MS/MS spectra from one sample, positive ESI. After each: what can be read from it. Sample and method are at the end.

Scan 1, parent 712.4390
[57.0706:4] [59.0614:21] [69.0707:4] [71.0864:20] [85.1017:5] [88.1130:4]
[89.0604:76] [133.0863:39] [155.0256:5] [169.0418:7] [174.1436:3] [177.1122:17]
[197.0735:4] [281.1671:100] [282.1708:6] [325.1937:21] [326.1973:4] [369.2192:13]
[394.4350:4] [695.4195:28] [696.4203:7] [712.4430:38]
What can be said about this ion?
Mass differences fit NH3 to 695.4195. By mass alone: 89.0604 C4H9O2+, 85.1017 C6H13+, 71.0864 C5H11+, 59.0614 C2H7N2+. Eluted at 3.3 min.

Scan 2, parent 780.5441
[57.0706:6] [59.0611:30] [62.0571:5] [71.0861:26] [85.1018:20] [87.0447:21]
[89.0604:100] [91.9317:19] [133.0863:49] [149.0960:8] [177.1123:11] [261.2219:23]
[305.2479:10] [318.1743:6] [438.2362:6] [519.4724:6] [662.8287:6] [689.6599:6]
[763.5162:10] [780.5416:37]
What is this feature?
Best ion formula, uncertain: C40H78NO13+. Eluted at 3.3 min.
Fragment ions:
  57.0706: C4H9+
  71.0861: C5H11+
  85.1018: C6H13+
  87.0447: C4H7O2+
  89.0604: C4H9O2+
  133.0863: C6H13O3+
  149.0960: C10H13O+
  177.1123: C8H17O4+
  261.2219: C18H29O+
  305.2479: C20H33O2+
  318.1743: C18H24NO4+
  438.2362: C19H36NO10+

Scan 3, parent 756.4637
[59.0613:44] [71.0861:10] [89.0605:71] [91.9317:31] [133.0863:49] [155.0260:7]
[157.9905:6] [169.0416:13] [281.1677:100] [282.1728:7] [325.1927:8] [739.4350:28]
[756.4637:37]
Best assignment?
By mass alone: 89.0605 C4H9O2+, 71.0861 C5H11+, 59.0613 C2H7N2+. Ranked ion formulas (unconfirmed): C38H66N3O12+ (87% of fragment height). Eluted at 3.2 min.

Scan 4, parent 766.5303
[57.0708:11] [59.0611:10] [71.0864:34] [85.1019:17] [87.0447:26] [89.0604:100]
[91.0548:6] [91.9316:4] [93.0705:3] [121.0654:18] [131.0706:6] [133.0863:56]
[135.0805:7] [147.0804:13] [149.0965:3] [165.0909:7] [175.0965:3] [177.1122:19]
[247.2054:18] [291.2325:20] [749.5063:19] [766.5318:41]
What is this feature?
Tentatively CCCCCCCCCc1ccc(OCCOCCOCCOCCOCCOCCOCCOCCOCCOCCOCCOCCO)cc1 or a related isomer (C39H72O13, [M+NH4]+). Eluted at 3.2 min.
Ranked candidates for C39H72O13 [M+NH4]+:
  0.33 CCCCCCCCCc1ccc(OCCOCCOCCOCCOCCOCCOCCOCCOCCOCCOCCOCCO)cc1
  0.04 CCCCCCC(C)(C)c1ccc(OCCOCCOCCOCCOCCOCCOCCOCCOCCOCCOCCOCCO)cc1
  0.63 something else
Fragment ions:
  57.0708: C4H9+
  71.0864: C5H11+
  85.1019: C6H13+
  87.0447: C4H7O2+
  89.0604: C4H9O2+
  91.0548: C7H7+
  121.0654: C8H9O+
  131.0706: C6H11O3+
  133.0863: C6H13O3+
  135.0805: C9H11O+
  147.0804: C10H11O+
  165.0909: C10H13O2+
  177.1122: C8H17O4+
  247.2054: C17H27O+
  291.2325: C19H31O2+
  749.5063: C39H73O13+ (loss of NH3)
  766.5318: C39H76NO13+ precursor

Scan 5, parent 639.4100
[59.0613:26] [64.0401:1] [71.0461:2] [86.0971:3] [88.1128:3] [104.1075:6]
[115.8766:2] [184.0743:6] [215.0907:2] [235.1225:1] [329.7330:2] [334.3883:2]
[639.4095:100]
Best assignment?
By mass alone: 104.1075 C5H14NO+, 88.1128 C5H14N+, 86.0971 C5H12N+, 59.0613 C2H7N2+. Eluted at 3.2 min.

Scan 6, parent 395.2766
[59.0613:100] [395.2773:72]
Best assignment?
Ion formula C21H40NaO5+; adduct and structure open. This ion alone may not settle the call. Some main peaks are unassigned, so the spectrum may be mixed. Eluted at 3.2 min.

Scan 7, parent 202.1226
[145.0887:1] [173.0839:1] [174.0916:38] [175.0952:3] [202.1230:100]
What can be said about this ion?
Tentatively 6-ethoxy-2,4-dimethylquinoline, CCOc1ccc2nc(C)cc(C)c2c1 (C13H15NO, [M+H]+). Likely class: Quinolines and derivatives. Eluted at 3.2 min.
Ranked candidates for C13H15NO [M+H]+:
  0.67 6-ethoxy-2,4-dimethylquinoline, CCOc1ccc2nc(C)cc(C)c2c1
  0.33 something else
Fragment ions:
  174.0916: C11H12NO+ (loss of C2H4)
  202.1230: C13H16NO+ precursor

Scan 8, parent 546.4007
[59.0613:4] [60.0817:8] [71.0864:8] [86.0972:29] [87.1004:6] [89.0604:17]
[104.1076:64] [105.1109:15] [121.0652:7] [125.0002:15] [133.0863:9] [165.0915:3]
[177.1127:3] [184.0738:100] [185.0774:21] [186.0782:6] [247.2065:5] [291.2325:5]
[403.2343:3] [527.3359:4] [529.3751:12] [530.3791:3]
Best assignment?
Mass differences fit NH3 to 529.3751. By mass alone: 104.1076 C5H14NO+, 89.0604 C4H9O2+, 86.0972 C5H12N+, 71.0864 C5H11+, 60.0817 C3H10N+. Eluted at 3.2 min.

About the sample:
Species: Homo sapiens
Acquired on: Q-Exactive
Study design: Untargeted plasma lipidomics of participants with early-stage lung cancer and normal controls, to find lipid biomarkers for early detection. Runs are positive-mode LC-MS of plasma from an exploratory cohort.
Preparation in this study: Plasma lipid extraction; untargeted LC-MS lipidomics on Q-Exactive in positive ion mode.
Clinical group: normal control
Material: plasma
Method: positive mode LC-MS, Q-Exactive
Title: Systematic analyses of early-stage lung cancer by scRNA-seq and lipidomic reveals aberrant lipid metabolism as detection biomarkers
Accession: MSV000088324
